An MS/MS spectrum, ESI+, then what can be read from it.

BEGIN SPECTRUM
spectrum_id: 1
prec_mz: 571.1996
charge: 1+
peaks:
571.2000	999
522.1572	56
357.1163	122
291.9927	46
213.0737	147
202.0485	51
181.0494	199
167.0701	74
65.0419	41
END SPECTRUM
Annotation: Ion C24H36NaO14+, likely [M+Na]+ of C24H36O14; structure open. This scan alone may not settle the call. Confidence 0.77. RT 2.5 min.
Fragment ions: 167.0701 C9H11O3+ | 181.0494 C9H9O4+ | 213.0737 C8H14NaO5+ | 357.1163 C14H22NaO9+ | 571.2000 precursor

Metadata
Species: Homo sapiens
Mass spectrometer: Q Exactive
Preparation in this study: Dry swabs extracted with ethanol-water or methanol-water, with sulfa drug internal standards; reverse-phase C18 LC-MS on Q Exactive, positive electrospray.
Run details: clinical group: Staphylococcus aureus device infection; time: day 16; treatment: bacteriophage therapy with antibiotics; extract: ethanol-water (1:1); material: skin swab; method: C18 reverse phase, positive ESI, Q Exactive
Project: Bacteriophage
Keywords: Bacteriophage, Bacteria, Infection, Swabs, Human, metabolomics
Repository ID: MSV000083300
